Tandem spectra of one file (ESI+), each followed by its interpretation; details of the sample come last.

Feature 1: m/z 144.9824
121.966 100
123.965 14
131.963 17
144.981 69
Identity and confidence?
Reads as inorganic or metal-containing ion. (p = 0.80). Retention time: 13.8 min.

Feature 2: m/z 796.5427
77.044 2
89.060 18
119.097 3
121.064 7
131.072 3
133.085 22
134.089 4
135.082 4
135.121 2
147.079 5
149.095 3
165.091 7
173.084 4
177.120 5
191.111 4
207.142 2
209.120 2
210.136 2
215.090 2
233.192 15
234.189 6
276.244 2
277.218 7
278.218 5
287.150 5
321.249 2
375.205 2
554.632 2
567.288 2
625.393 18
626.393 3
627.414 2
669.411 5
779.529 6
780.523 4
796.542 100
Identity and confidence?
Ion formula probably C40H78NO14+. This scan alone may not settle the call. (p = 0.74). Retention time: 13.7 min.
Annotated peaks: 89.060: C4H9O2+; 121.064: C8H9O+; 133.085: C6H13O3+; 147.079: C10H11O+; 149.095: C10H13O+; 165.091: C10H13O2+; 215.090: C10H15O5+; 277.218: C18H29O2+; 796.542: precursor

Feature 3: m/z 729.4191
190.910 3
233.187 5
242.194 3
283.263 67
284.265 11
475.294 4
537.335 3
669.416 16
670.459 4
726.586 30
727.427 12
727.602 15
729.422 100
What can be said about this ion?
Composition C36H66KO12+; not identified further. Another ion of the same compound would help confirm this. Retention time: 13.7 min.

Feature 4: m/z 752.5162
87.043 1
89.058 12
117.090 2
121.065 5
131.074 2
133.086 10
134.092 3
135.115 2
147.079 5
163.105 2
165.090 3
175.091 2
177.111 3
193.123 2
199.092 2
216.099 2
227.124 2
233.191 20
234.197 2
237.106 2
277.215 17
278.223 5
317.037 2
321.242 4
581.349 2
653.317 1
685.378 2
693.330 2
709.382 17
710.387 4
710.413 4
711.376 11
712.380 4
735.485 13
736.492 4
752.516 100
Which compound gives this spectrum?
Tentatively CC(C)(C)CC(C)(C)c1ccc(OCCOCCOCCOCCOCCOCCOCCOCCOCCOCCOCCOCCO)cc1 or a related isomer (C38H70O13, [M+NH4]+). (p = 0.50). Retention time: 13.7 min.
Structure candidates for C38H70O13 [M+NH4]+, most likely first: CC(C)(C)CC(C)(C)c1ccc(OCCOCCOCCOCCOCCOCCOCCOCCOCCOCCOCCOCCO)cc1: 0.35; CCCCCCCCc1ccc(OCCOCCOCCOCCOCCOCCOCCOCCOCCOCCOCCOCCO)cc1: 0.08; not listed: 0.57
Annotated peaks: 87.043: C4H7O2+; 89.058: C4H9O2+; 117.090: C6H13O2+; 121.065: C8H9O+; 133.086: C6H13O3+; 135.115: C10H15+; 147.079: C10H11O+; 165.090: C10H13O2+; 177.111: C8H17O4+; 193.123: C12H17O2+; 216.099: C13H14NO2+; 233.191: C16H25O+; 277.215: C18H29O2+; 321.242: C20H33O3+; 581.349: C28H53O12+; 735.485: C38H71O13+; 752.516: precursor

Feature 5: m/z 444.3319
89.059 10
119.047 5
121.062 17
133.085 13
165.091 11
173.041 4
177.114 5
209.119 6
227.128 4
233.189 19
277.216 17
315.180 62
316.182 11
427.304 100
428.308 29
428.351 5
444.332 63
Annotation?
[M+NH4]+ of C24H42O6, probably CC(C)(C)CC(C)(C)c1ccc(OCCOCCOCCOCCOCCO)cc1. (p = 0.73). Retention time: 13.7 min.
Structure candidates for C24H42O6 [M+NH4]+, most likely first: CC(C)(C)CC(C)(C)c1ccc(OCCOCCOCCOCCOCCO)cc1: 0.73; CCCCCC(C)(C)c1ccc(OCCOCCOCCOCCOCCO)cc1: 0.05; not listed: 0.22
Annotated peaks: 119.047: C8H7O+; 165.091: C10H13O2+; 227.128: C12H19O4+; 233.189: C16H25O+ (piece *CCOc1ccc(C(C)(C)CC(C)(C)C)cc1); 315.180: C16H27O6+ (piece *c1ccc(OCCOCCOCCOCCOCCO)cc1); 427.304: C24H43O6+; 444.332: precursor

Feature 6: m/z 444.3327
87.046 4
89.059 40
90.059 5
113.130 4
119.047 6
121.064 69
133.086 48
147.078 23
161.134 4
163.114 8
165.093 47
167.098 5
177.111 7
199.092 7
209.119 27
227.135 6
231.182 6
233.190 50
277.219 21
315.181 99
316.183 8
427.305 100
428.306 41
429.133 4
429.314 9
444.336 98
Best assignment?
Precursor loses NH3 to 427.305. Low-mass fragments fit 89.059 C4H9O2+. Commonly read as 89.059 (polyethylene glycol unit), though other structures fit. Retention time: 13.7 min.

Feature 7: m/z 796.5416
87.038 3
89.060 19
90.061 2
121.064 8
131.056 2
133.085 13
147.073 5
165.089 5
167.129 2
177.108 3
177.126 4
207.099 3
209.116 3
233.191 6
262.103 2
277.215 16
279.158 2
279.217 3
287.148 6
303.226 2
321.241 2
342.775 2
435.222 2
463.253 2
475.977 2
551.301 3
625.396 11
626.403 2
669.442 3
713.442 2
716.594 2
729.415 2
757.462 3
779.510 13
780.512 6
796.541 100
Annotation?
Ion formula probably C40H78NO14+. (p = 0.59). Retention time: 13.7 min.
Structure candidates for C40H74O14 [M+NH4]+, most likely first: CCCCCCCCc1ccc(OCCOCCOCCOCCOCCOCCOCCOCCOCCOCCOCCOCCOCCO)cc1: 0.12; Triton X-100.13, CC(C)(C)CC(C)(C)c1ccc(OCCOCCOCCOCCOCCOCCOCCOCCOCCOCCOCCOCCOCCO)cc1: 0.08; not listed: 0.80
Annotated peaks: 89.060: C4H9O2+; 121.064: C8H9O+; 133.085: C6H13O3+; 165.089: C10H13O2+; 177.126: C12H17O+; 207.099: C12H15O3+; 209.116: C12H17O3+; 233.191: C16H25O+; 277.215: C18H29O2+; 279.158: C16H23O4+; 287.148: C14H23O6+; 321.241: C20H33O3+; 435.222: C20H35O10+; 463.253: C22H39O10+; 551.301: C26H47O12+; 626.403: C30H60NO12+; 669.442: C33H65O13+; 779.510: C40H75O14+; 796.541: precursor

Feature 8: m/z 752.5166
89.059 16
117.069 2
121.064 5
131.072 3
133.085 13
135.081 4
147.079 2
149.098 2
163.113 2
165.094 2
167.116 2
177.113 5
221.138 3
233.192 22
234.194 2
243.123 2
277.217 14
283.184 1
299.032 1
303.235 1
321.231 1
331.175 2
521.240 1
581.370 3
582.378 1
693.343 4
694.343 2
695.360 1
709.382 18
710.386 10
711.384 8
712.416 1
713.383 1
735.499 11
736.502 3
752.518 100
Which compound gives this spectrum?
Composition C38H74NO13+; not identified further. Retention time: 13.7 min.

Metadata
Sample origin: Citrus sinensis
MS platform: maXis 4G
Study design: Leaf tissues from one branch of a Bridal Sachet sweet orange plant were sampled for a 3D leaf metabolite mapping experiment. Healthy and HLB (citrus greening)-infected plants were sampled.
Sample: extract: ethanol (100%); material: leaf
Title: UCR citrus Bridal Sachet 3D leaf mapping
Tags: citrus, orange, HLB, greening, leaf
